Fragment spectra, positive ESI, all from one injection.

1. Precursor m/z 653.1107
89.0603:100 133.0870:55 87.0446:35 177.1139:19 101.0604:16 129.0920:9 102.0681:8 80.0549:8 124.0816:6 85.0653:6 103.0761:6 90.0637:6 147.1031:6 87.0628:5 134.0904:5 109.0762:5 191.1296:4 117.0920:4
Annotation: Low-mass fragments fit 101.0604 C5H9O2+, 89.0603 C4H9O2+, 87.0446 C4H7O2+, 85.0653 C5H9O+. Eluted at 531 s.

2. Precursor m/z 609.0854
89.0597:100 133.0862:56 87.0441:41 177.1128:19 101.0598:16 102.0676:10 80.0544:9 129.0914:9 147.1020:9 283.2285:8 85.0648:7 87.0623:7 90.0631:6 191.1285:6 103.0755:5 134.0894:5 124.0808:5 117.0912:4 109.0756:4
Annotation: Candidate ion formulas, none certain: C27H22NaO15+ 0.23. Low-mass fragments fit 147.1020 C7H15O3+, 129.0914 C7H13O2+, 103.0755 C5H11O2+, 101.0598 C5H9O2+, 89.0597 C4H9O2+, 87.0441 C4H7O2+, 85.0648 C5H9O+. Eluted at 532 s.

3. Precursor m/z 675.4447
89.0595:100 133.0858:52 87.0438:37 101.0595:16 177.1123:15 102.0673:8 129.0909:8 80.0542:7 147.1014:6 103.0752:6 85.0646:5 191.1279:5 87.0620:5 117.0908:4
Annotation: Candidate ion formulas, none certain: C34H63N2O11+ 0.09. Low-mass fragments fit 147.1014 C7H15O3+, 129.0909 C7H13O2+, 103.0752 C5H11O2+, 101.0595 C5H9O2+, 89.0595 C4H9O2+, 87.0438 C4H7O2+, 85.0646 C5H9O+. Eluted at 536 s.

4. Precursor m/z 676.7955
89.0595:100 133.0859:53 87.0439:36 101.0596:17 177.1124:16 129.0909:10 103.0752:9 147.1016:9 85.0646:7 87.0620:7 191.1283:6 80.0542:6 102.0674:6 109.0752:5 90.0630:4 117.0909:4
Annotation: Low-mass fragments fit 147.1016 C7H15O3+, 129.0909 C7H13O2+, 103.0752 C5H11O2+, 101.0596 C5H9O2+, 89.0595 C4H9O2+, 87.0439 C4H7O2+, 85.0646 C5H9O+. Eluted at 545 s.

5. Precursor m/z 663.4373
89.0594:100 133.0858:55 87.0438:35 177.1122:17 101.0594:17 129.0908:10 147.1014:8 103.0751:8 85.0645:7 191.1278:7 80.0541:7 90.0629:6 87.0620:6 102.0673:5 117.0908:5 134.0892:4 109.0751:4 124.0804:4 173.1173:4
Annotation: Low-mass fragments fit 147.1014 C7H15O3+, 129.0908 C7H13O2+, 117.0908 C6H13O2+, 103.0751 C5H11O2+, 101.0594 C5H9O2+, 89.0594 C4H9O2+, 87.0438 C4H7O2+, 85.0645 C5H9O+. Eluted at 551 s.

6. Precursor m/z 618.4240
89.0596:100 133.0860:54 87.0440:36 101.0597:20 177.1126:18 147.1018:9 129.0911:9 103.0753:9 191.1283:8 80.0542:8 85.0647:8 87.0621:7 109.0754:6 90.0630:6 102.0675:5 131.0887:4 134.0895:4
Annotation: Candidate ion formulas, none certain: C32H60NO10+ 0.18. Low-mass fragments fit 147.1018 C7H15O3+, 129.0911 C7H13O2+, 103.0753 C5H11O2+, 101.0597 C5H9O2+, 89.0596 C4H9O2+, 87.0440 C4H7O2+, 85.0647 C5H9O+. Eluted at 554 s.

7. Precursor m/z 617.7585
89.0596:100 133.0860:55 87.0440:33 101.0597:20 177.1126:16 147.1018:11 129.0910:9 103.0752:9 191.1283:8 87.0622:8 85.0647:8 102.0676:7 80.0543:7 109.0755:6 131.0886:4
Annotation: Low-mass fragments fit 147.1018 C7H15O3+, 129.0910 C7H13O2+, 109.0755 C6H9N2+, 103.0752 C5H11O2+, 101.0597 C5H9O2+, 89.0596 C4H9O2+, 87.0440 C4H7O2+, 85.0647 C5H9O+. Eluted at 554 s.

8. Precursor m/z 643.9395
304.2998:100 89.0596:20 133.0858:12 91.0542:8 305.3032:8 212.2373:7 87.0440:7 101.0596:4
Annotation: Low-mass fragments fit 91.0542 C7H7+, 89.0596 C4H9O2+, 87.0440 C4H7O2+. Eluted at 559 s.

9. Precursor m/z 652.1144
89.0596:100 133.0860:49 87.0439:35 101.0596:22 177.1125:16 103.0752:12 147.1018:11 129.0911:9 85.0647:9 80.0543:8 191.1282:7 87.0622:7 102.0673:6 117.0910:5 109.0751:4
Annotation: Candidate ion formulas, none certain: C27H26NO18+ 0.40. Low-mass fragments fit 147.1018 C7H15O3+, 129.0911 C7H13O2+, 117.0910 C6H13O2+, 103.0752 C5H11O2+, 101.0596 C5H9O2+, 89.0596 C4H9O2+, 87.0439 C4H7O2+, 85.0647 C5H9O+. Eluted at 560 s.

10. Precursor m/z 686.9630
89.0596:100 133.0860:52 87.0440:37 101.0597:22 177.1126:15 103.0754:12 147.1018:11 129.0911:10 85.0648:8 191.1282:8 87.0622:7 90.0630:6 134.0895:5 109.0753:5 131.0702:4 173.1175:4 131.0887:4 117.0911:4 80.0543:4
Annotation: Low-mass fragments fit 147.1018 C7H15O3+, 129.0911 C7H13O2+, 103.0754 C5H11O2+, 101.0597 C5H9O2+, 89.0596 C4H9O2+, 87.0440 C4H7O2+, 85.0648 C5H9O+. Eluted at 566 s.

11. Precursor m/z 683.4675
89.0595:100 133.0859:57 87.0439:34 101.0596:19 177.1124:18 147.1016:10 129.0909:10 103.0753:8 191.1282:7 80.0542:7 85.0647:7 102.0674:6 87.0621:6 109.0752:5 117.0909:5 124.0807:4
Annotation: Low-mass fragments fit 147.1016 C7H15O3+, 129.0909 C7H13O2+, 103.0753 C5H11O2+, 101.0596 C5H9O2+, 89.0595 C4H9O2+, 87.0439 C4H7O2+, 85.0647 C5H9O+. Eluted at 572 s.

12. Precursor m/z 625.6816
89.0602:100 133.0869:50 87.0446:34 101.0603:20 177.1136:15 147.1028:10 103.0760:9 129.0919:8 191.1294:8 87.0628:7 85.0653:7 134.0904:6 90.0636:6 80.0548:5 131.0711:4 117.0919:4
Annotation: Low-mass fragments fit 103.0760 C5H11O2+, 101.0603 C5H9O2+, 89.0602 C4H9O2+, 87.0446 C4H7O2+, 85.0653 C5H9O+. Eluted at 573 s.

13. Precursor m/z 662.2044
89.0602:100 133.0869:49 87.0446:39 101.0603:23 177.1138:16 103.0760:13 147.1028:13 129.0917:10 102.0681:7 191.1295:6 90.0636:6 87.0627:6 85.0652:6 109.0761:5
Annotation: Low-mass fragments fit 129.0917 C7H13O2+, 109.0761 C6H9N2+, 103.0760 C5H11O2+, 101.0603 C5H9O2+, 89.0602 C4H9O2+, 87.0446 C4H7O2+, 85.0652 C5H9O+. Eluted at 577 s.

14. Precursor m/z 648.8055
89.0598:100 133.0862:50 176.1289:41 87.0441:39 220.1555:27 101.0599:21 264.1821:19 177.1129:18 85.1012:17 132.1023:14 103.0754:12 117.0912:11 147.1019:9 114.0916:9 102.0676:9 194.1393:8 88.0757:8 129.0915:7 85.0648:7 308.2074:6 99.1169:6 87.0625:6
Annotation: Low-mass fragments fit 147.1019 C7H15O3+, 132.1023 C6H14NO2+, 129.0915 C7H13O2+, 117.0912 C6H13O2+, 114.0916 C6H12NO+, 103.0754 C5H11O2+, 101.0599 C5H9O2+, 99.1169 C7H15+, 89.0598 C4H9O2+, 88.0757 C4H10NO+, 87.0441 C4H7O2+, 85.1012 C6H13+, 85.0648 C5H9O+. Eluted at 580 s.

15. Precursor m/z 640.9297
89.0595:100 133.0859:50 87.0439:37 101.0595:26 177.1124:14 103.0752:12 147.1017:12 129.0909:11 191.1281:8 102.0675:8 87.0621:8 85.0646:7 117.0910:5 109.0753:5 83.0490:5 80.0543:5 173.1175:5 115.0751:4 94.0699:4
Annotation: Low-mass fragments fit 147.1017 C7H15O3+, 129.0909 C7H13O2+, 117.0910 C6H13O2+, 103.0752 C5H11O2+, 101.0595 C5H9O2+, 89.0595 C4H9O2+, 87.0439 C4H7O2+, 85.0646 C5H9O+. Eluted at 581 s.

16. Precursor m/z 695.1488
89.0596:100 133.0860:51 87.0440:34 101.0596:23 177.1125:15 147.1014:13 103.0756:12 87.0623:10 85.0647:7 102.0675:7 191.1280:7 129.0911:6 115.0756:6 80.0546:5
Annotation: Low-mass fragments fit 147.1014 C7H15O3+, 129.0911 C7H13O2+, 115.0756 C6H11O2+, 103.0756 C5H11O2+, 101.0596 C5H9O2+, 89.0596 C4H9O2+, 87.0440 C4H7O2+, 85.0647 C5H9O+. Eluted at 583 s.

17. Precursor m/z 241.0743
58.0651:100[C3H8N+ loss of C8H6ClNO2] 59.0685:19
Annotation: Ion C11H14ClN2O2+, likely [M+H]+ of C11H13ClN2O2; structure open. Eluted at 585 s.

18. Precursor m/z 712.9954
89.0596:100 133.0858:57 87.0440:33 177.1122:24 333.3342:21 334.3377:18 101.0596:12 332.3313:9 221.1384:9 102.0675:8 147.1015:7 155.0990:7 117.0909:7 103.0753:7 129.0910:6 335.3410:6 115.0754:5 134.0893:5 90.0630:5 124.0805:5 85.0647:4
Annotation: Low-mass fragments fit 147.1015 C7H15O3+, 129.0910 C7H13O2+, 117.0909 C6H13O2+, 115.0754 C6H11O2+, 103.0753 C5H11O2+, 101.0596 C5H9O2+, 89.0596 C4H9O2+, 87.0440 C4H7O2+. Eluted at 585 s.

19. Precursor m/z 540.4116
89.0597:100[C4H9O2+] 157.1227:58[C9H17O2+] 133.0862:55 115.0756:46[C6H11O2+] 73.0284:38[C3H5O2+] 99.0805:36[C6H11O+] 158.1261:27 87.0441:25[C4H7O2+] 117.0911:24[C6H13O2+] 328.2059:16 81.0699:14[C6H9+] 327.2032:14 100.0840:12 90.0630:12 134.0898:10 97.0647:10[C6H9O+] 177.1125:10[C8H17O4+] 116.0789:10 80.0545:8 198.1940:7 233.1753:6[C12H25O4+] 101.0597:6[C5H9O2+]
Annotation: Ion C27H58NO9+, likely [M+NH4]+ of C27H54O9; structure open. This scan alone may not settle the call. Eluted at 586 s.
Candidates for C27H54O9 [M+NH4]+, with the chance of each: CCCCCCCCCCCCCOCCOCCOCCOCCOCCOCCOCC(=O)O: 25%; CCCCCCCCCCCCCOC(=O)COCCOCCOCCOCCOCCOCCO (in silico): 3%; other: 72%

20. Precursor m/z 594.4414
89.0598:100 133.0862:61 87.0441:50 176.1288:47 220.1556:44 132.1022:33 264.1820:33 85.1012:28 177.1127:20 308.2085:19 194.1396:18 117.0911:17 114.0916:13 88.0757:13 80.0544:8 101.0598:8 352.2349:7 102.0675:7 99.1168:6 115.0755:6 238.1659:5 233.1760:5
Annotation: Low-mass fragments fit 132.1022 C6H14NO2+, 117.0911 C6H13O2+, 115.0755 C6H11O2+, 114.0916 C6H12NO+, 101.0598 C5H9O2+, 99.1168 C7H15+, 89.0598 C4H9O2+, 88.0757 C4H10NO+, 87.0441 C4H7O2+, 85.1012 C6H13+. Eluted at 587 s.

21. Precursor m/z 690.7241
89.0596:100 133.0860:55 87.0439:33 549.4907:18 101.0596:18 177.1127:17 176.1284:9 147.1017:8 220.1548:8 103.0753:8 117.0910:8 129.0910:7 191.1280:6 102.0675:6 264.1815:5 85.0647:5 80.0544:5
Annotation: Low-mass fragments fit 147.1017 C7H15O3+, 129.0910 C7H13O2+, 117.0910 C6H13O2+, 103.0753 C5H11O2+, 101.0596 C5H9O2+, 89.0596 C4H9O2+, 87.0439 C4H7O2+. Eluted at 591 s.

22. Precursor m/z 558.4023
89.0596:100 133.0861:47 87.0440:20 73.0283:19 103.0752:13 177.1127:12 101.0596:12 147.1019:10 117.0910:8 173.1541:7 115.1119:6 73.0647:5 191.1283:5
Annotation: Candidate ion formulas, none certain: C30H56NO8+ 0.47. Low-mass fragments fit 173.1541 C10H21O2+, 147.1019 C7H15O3+, 117.0910 C6H13O2+, 115.1119 C7H15O+, 103.0752 C5H11O2+, 101.0596 C5H9O2+, 89.0596 C4H9O2+, 87.0440 C4H7O2+, 73.0647 C4H9O+, 73.0283 C3H5O2+. Eluted at 597 s.

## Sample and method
Organism: Escherichia coli
Mass spectrometer: Orbitrap ID-X
Method: Orbitrap ID-X LC-MS/MS
Extract: XAD resin
Study: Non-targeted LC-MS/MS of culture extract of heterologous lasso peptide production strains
